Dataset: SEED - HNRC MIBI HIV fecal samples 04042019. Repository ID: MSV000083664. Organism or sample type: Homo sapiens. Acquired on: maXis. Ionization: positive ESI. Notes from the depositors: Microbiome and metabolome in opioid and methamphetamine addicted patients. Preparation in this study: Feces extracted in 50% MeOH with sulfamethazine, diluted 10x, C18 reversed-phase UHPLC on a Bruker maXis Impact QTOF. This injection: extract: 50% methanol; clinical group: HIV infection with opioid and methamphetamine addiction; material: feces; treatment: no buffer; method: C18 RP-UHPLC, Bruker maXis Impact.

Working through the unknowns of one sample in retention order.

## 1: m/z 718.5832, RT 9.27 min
• 142.9382 → 3
• 254.2468 → 6
• 254.2831 → 4
• 266.2850 → 14 C18H36N+
• 272.2604 → 4
• 284.2954 → 35 C18H38NO+
• 285.2985 → 7
• 302.3056 → 7 C18H40NO2+
• 326.3108 → 3
• 520.5120 → 24
• 521.5132 → 7
• 536.5009 → 4
• 538.5193 → 100 C34H68NO3+ (loss of C6H12O6)
• 539.5232 → 38
• 540.5223 → 9
• 556.5291 → 44 C34H70NO4+ (loss of C6H10O5)
• 557.5314 → 18
• 558.5403 → 3
Call: Likely the lipid HexCer 34:0;O3 (C40H79NO9, [M+H]+). Estimated probability 0.76.

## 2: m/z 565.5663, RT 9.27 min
• 142.9390 → 6
• 281.2954 → 20 C18H37N2+
• 282.2801 → 100 C18H36NO+
• 283.2829 → 22
• 299.3055 → 28 C18H39N2O+
• 300.3093 → 6
• 309.3271 → 16 C20H41N2+
• 310.3114 → 92 C20H40NO+
• 311.3137 → 21
• 312.3184 → 4
• 327.3383 → 21 C20H43N2O+
• 328.3434 → 7
• 427.3162 → 6
• 565.5611 → 9 C36H73N2O2+ (precursor)
Call: [M+H]+ of C36H72N2O2; probably N-[2-(hexadecanoylamino)ethyl]octadecanamide, CCCCCCCCCCCCCCCCCC(=O)NCCNC(=O)CCCCCCCCCCCCCCC or a near isomer. Class: Fatty Acyls. Estimated probability 0.73.
Structure candidates for C36H72N2O2 [M+H]+, most likely first: N-[2-(hexadecanoylamino)ethyl]octadecanamide, CCCCCCCCCCCCCCCCCC(=O)NCCNC(=O)CCCCCCCCCCCCCCC 73% | none of these 27%

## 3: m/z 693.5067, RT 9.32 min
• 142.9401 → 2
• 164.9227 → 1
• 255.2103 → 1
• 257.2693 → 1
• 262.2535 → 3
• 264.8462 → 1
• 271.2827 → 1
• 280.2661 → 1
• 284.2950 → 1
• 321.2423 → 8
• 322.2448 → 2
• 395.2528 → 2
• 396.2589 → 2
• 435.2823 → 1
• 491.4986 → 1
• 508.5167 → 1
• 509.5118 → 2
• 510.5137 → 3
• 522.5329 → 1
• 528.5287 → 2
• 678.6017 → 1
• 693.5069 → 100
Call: Ion formula C42H70NaO6+; adduct and structure open. Another ion of the same compound would help confirm this.

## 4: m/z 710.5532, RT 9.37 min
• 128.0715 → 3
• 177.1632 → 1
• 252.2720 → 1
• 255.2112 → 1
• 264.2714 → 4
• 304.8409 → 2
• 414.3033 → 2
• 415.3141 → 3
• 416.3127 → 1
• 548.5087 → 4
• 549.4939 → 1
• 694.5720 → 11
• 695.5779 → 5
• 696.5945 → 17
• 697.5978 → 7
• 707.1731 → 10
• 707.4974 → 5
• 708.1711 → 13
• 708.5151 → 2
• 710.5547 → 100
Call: Ion formula C39H77NNaO8+; adduct and structure open. Another ion of the same compound would help confirm this.

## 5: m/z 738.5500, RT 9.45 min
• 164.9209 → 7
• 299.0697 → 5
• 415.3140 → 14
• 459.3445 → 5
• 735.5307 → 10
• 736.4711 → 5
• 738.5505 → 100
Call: Ion formula C40H77NNaO9+; adduct and structure open. Another ion of the same compound would help confirm this.

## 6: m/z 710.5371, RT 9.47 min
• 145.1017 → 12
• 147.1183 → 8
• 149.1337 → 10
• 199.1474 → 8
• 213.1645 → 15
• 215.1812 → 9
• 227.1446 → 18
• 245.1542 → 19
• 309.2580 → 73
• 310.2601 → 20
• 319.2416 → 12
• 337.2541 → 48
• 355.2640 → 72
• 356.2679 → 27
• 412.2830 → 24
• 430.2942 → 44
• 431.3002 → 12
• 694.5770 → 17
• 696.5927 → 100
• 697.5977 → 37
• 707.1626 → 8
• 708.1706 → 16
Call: Ion formula C44H72NO6+; adduct and structure open. This scan alone may not settle the call.

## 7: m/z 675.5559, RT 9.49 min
• 109.1012 → 3
• 135.1154 → 4
• 149.1328 → 5 C11H17+
• 161.1319 → 4
• 163.1493 → 6 C12H19+
• 215.1787 → 5
• 221.1531 → 4 C14H21O2+
• 247.1697 → 6 C16H23O2+
• 247.2441 → 4
• 261.1856 → 6 C17H25O2+
• 265.2540 → 8 C18H33O+
• 275.2018 → 3
• 283.2640 → 10 C18H35O2+
• 311.2763 → 6
• 321.2561 → 6
• 339.2668 → 8
• 340.2690 → 5
• 357.2796 → 100 C24H37O2+
• 358.2820 → 28
• 359.2850 → 4
• 538.5200 → 15
• 539.5257 → 4
Call: Ion C42H75O6+, likely [M+H]+ of C42H74O6; structure open. This scan alone may not settle the call. Estimated probability 0.78.
Structure candidates for C42H74O6 [M+H]+, most likely first: CCCCCCC(O)CCCCCCCCCCC(=O)OC1CCC2(C)C(C1)CC(O)C1C2CCC2(C)C(C(C)CCC(=O)O)CCC12 (in silico) 11% | CCCCCCCCCCCCCCCCCC(=O)OC1CCC2(C)C(C1)CC(O)C1C2CC(O)C2(C)C(C(C)CCC(=O)O)CCC12 4% | none of these 85%

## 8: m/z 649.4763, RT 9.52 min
• 128.0317 → 4 C3H7NNaO3+
• 184.8870 → 3
• 334.2381 → 2 C20H32NO3+
• 346.7898 → 2
• 407.2519 → 3 C20H36N2NaO5+
• 421.2686 → 16 C21H38N2NaO5+
• 435.2790 → 2
• 443.3184 → 3
• 444.3174 → 2
• 506.5018 → 2
• 516.4371 → 2
• 562.4454 → 16 C32H61NNaO5+ (loss of C3H5NO2)
• 563.4517 → 3
• 588.5455 → 2
• 631.4664 → 3 C35H64N2NaO6+ (loss of H2O)
• 632.4791 → 3
• 647.1537 → 4
• 647.4478 → 2
• 649.4768 → 100 C35H66N2NaO7+ (precursor)
Call: Ion C35H66N2NaO7+, likely [M+Na]+ of C35H66N2O7; structure open. Class: Carboxylic acids and derivatives. Estimated probability 0.95.
Structure candidates for C35H66N2O7 [M+Na]+, most likely first: NAGlySer 14:0/16:0, CCCCCCCCCCCCCC(=O)OC(CCCCCCCC)CCCCCCC(=O)NCC(=O)NC(CO)C(=O)O 15% | CC(C)CCCCCCCCCCC(=O)OC(CCCCCCCCCCC(C)C)CC(=O)NCC(=O)NC(CO)C(=O)O (in silico) 7% | CCCCCCCCCCCCCC(=O)OC(CCCCCCCCCCCCC)CC(=O)NCC(=O)NC(CO)C(=O)O (in silico) 5% | none of these 73%

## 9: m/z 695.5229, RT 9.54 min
• 142.9393 → 3
• 184.8896 → 2
• 190.9023 → 2
• 216.9228 → 2
• 255.2107 → 2 C19H27+
• 264.2720 → 4
• 282.2764 → 1
• 284.8161 → 2
• 321.2396 → 27 C18H34NaO3+
• 322.2413 → 4
• 339.2734 → 2
• 414.2980 → 2
• 443.3100 → 3
• 469.3282 → 7 C28H46NaO4+
• 470.3320 → 2
• 678.5840 → 7
• 693.4641 → 2
• 695.5223 → 100 C42H72NaO6+ (precursor)
Call: Tentative composition C42H72NaO6+. This scan alone may not settle the call. Estimated probability 0.81.

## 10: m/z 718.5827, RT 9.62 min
• 266.2847 → 20 C18H36N+
• 267.2886 → 5
• 272.2581 → 15 C16H34NO2+
• 284.2955 → 27 C18H38NO+
• 285.3011 → 6
• 302.3017 → 3
• 416.3161 → 4
• 417.3197 → 4
• 520.5078 → 9
• 521.5154 → 3
• 538.5198 → 100 C34H68NO3+ (loss of C6H12O6)
• 539.5232 → 40
• 540.5266 → 8
• 556.5287 → 32
• 557.5354 → 10
• 697.5944 → 12
• 698.6013 → 4
Call: Likely the lipid HexCer 34:0;O3 (C40H79NO9, [M+H]+). Estimated probability 0.76.

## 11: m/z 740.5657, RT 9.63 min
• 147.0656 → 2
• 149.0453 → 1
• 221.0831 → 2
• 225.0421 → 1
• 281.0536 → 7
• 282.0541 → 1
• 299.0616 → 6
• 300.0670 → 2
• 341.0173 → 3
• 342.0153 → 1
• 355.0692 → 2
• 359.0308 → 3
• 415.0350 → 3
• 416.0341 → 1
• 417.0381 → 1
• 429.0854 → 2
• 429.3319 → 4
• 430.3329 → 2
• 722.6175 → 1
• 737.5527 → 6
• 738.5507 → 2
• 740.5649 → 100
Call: By mass alone: 147.0656 C6H11O4+.

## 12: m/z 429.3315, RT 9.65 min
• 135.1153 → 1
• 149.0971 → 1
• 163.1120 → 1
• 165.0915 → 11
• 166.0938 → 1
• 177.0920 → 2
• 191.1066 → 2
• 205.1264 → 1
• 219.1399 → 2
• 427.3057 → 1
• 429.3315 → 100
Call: By mass alone: 165.0915 C10H13O2+, 163.1120 C11H15O+.

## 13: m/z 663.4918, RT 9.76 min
• 128.0317 → 2 C3H7NNaO3+
• 334.2350 → 2 C18H33NNaO3+
• 403.2581 → 1 C21H36N2NaO4+
• 421.2674 → 12 C21H38N2NaO5+
• 422.2733 → 2
• 423.2672 → 1
• 435.2852 → 1 C22H40N2NaO5+
• 530.4548 → 1 C32H61NNaO3+ (loss of C4H7NO4)
• 558.4470 → 1
• 576.4612 → 12
• 577.4637 → 4
• 578.4677 → 1
• 601.4934 → 1 C35H66N2NaO4+ (loss of CH2O3)
• 645.4832 → 4 C36H66N2NaO6+ (loss of H2O)
• 646.4813 → 1
• 663.4925 → 100 C36H68N2NaO7+ (precursor)
Call: Tentatively Topostin D (D640), CCCCCCCCCCCCCC(CC(=O)NCC(=O)NC(CO)C(=O)O)OC(=O)CCCCCCCCCCCC(C)C or a related isomer (C36H68N2O7, [M+Na]+). Class: Carboxylic acids and derivatives. Estimated probability 0.53.
Structure candidates for C36H68N2O7 [M+Na]+, most likely first: CC(C)CCCCCCCCCCCC(=O)OC(CCCCCCCCCCC(C)C)CC(=O)NCC(=O)NC(CO)C(=O)O 30% | Topostin D (D640), CCCCCCCCCCCCCC(CC(=O)NCC(=O)NC(CO)C(=O)O)OC(=O)CCCCCCCCCCCC(C)C 11% | NAGlySer 15:0/16:0, CCCCCCCCCCCCCCC(=O)OC(CCCCCCCC)CCCCCCC(=O)NCC(=O)NC(CO)C(=O)O 4% | CC(C)CCCCCCCCCCCC(CC(=O)NCC(=O)NC(CO)C(=O)O)OC(=O)CCCCCCCCCCC(C)C (in silico) 3% | none of these 52%

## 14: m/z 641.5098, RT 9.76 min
• 106.0505 → 18 C3H8NO3+
• 115.0872 → 5 C5H11N2O+
• 135.1162 → 4 C10H15+
• 145.0611 → 59 C5H9N2O3+
• 163.0717 → 11 C5H11N2O4+
• 237.2222 → 100 C16H29O+
• 238.2250 → 19
• 266.2475 → 40 C17H32NO+
• 267.2528 → 10
• 284.2595 → 6 C17H34NO2+
• 294.2434 → 59 C18H32NO2+
• 295.2463 → 11
• 308.2581 → 9 C19H34NO2+
• 312.2535 → 24 C18H34NO3+
• 345.2667 → 8
• 381.2750 → 31 C21H37N2O4+
• 382.2788 → 8
• 395.2934 → 5
• 399.2838 → 24
• 400.2839 → 8
• 623.4958 → 4
• 638.5137 → 6
Call: Ion C36H69N2O7+, likely [M+H]+ of C36H68N2O7; structure open. Class: Carboxylic acids and derivatives. Estimated probability 0.99.
Structure candidates for C36H68N2O7 [M+H]+, most likely first: Topostin D (D640), CCCCCCCCCCCCCC(CC(=O)NCC(=O)NC(CO)C(=O)O)OC(=O)CCCCCCCCCCCC(C)C 21% | CC(C)CCCCCCCCCCCC(=O)OC(CCCCCCCCCCC(C)C)CC(=O)NCC(=O)NC(CO)C(=O)O 20% | NAGlySer 15:0/16:0, CCCCCCCCCCCCCCC(=O)OC(CCCCCCCC)CCCCCCC(=O)NCC(=O)NC(CO)C(=O)O 13% | none of these 46%

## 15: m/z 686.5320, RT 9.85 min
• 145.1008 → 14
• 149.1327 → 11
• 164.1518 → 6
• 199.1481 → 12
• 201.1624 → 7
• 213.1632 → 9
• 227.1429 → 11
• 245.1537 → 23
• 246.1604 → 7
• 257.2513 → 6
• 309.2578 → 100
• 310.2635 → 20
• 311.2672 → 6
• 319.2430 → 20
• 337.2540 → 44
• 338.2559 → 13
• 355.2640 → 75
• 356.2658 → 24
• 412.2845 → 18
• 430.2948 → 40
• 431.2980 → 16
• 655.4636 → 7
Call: By mass alone: 149.1327 C11H17+.

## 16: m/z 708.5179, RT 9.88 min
• 145.1012 → 16 C11H13+
• 149.1355 → 13
• 159.1180 → 7 C12H15+
• 161.1352 → 8
• 199.1498 → 9
• 201.1656 → 14
• 213.1640 → 8 C16H21+
• 227.1439 → 10 C16H19O+
• 227.1819 → 9
• 245.1544 → 12 C16H21O2+
• 309.2580 → 100 C23H33+
• 310.2634 → 15
• 319.2434 → 12 C24H31+
• 337.2542 → 57 C24H33O+
• 338.2602 → 9
• 355.2633 → 79 C24H35O2+
• 356.2682 → 11
• 412.2886 → 29
• 430.2954 → 55 C26H40NO4+
• 578.5113 → 22
• 579.5161 → 18 C40H67O2+ (loss of C2H4NNaO4)
• 708.5181 → 59 C42H71NNaO6+ (precursor)
Call: Ion C42H71NNaO6+, likely [M+Na]+ of C42H71NO6; structure open. Class: Steroids and steroid derivatives. Another ion of the same compound would help confirm this. Estimated probability 0.86.

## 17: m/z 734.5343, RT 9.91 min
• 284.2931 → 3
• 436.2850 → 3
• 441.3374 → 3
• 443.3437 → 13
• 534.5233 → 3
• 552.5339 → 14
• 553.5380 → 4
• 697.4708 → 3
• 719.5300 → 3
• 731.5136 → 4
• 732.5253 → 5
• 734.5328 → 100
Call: Tentative composition C44H73NNaO6+. This scan alone may not settle the call.

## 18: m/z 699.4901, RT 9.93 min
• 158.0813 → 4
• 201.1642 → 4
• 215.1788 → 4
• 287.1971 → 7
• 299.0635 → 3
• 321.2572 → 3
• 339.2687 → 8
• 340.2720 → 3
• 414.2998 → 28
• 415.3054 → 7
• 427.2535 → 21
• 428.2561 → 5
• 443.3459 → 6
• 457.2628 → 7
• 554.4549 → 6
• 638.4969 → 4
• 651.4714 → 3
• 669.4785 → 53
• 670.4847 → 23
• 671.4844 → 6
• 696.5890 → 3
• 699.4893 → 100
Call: Neutral losses: CH2O to 669.4785. By mass alone: 158.0813 C7H12NO3+.

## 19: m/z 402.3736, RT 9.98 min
• 81.0704 → 6 C6H9+
• 95.0863 → 6 C7H11+
• 105.0695 → 5 C8H9+
• 107.0859 → 6 C8H11+
• 109.1009 → 8 C8H13+
• 121.1010 → 8 C9H13+
• 133.1024 → 5 C10H13+
• 135.1162 → 8 C10H15+
• 147.1168 → 15 C11H15+
• 149.1329 → 6 C11H17+
• 161.1332 → 13 C12H17+
• 163.1489 → 4 C12H19+
• 175.1483 → 5 C13H19+
• 187.1481 → 4 C14H19+
• 189.1641 → 5 C14H21+
• 201.1672 → 6
• 207.2109 → 4 C15H27+ (loss of C12H21NO)
• 215.1776 → 4
• 243.2103 → 4 C18H27+ (loss of C9H21NO)
• 369.3520 → 16
• 370.3542 → 7
• 402.3729 → 100 C27H48NO+ (precursor)
Call: Ion C27H48NO+, likely [M+H]+ of C27H47NO; structure open. Class: Steroids and steroid derivatives. Estimated probability 0.80.
Structure candidates for C27H47NO [M+H]+, most likely first: CC(C)CCCC(C)C1CCC2C3CC=C4CC(NO)CCC4(C)C3CCC12C 28% | CNC(C)CCCC(C)C1CCC2C3CC=C4CC(O)CCC4(C)C3CCC12C 6% | CC(C)CCCC(C)C1CCC2C3CC=C4CC(ON)CCC4(C)C3CCC12C 5% | CC(C)CCCC(C)C1CCC2C3CC(=NO)C4CCCCC4(C)C3CCC12C 4% | none of these 57%

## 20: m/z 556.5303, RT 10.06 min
• 81.0705 → 4 C6H9+
• 95.0857 → 7 C7H11+
• 97.1017 → 4 C7H13+
• 109.1012 → 5 C8H13+
• 219.2110 → 5 C16H27+
• 237.2209 → 5 C16H29O+
• 254.2482 → 17 C16H32NO+
• 254.2850 → 11 C17H36N+
• 266.2851 → 61 C18H36N+
• 267.2882 → 12
• 284.2959 → 97 C18H38NO+
• 285.2987 → 20
• 302.3060 → 10 C18H40NO2+
• 308.2968 → 5
• 326.3060 → 11 C20H40NO2+
• 502.5009 → 5 C34H64NO+ (loss of 3 H2O)
• 520.5093 → 40 C34H66NO2+ (loss of 2 H2O)
• 521.5131 → 17
• 538.5199 → 100 C34H68NO3+ (loss of H2O)
• 539.5233 → 41
• 540.5258 → 9
• 556.5311 → 7 C34H70NO4+ (precursor)
Call: Likely the lipid Cer 34:0;O3 (C34H69NO4, [M+H]+). Estimated probability 0.87.

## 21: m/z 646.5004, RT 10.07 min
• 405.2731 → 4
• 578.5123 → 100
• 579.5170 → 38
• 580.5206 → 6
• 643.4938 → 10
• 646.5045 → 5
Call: Reads as inorganic or metal-containing ion. Estimated probability 0.80.

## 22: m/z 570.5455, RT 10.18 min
• 254.2848 → 7 C17H36N+
• 266.2861 → 36
• 267.2878 → 9
• 268.2637 → 15 C17H34NO+
• 284.2953 → 80 C18H38NO+
• 285.2979 → 14
• 286.2727 → 3
• 302.3054 → 8 C18H40NO2+
• 303.3071 → 3
• 308.2976 → 3
• 326.3053 → 7 C20H40NO2+
• 516.5167 → 4
• 534.5245 → 36 C35H68NO2+ (loss of 2 H2O)
• 535.5302 → 18
• 536.5295 → 3
• 550.5209 → 4
• 552.5342 → 100 C35H70NO3+ (loss of H2O)
• 553.5371 → 37
• 554.5429 → 7
• 568.5585 → 3
• 570.5426 → 9 C35H72NO4+ (precursor)
Call: A weak lead: Cer 35:0;O3, C35H71NO4, [M+H]+. Estimated probability 0.52.
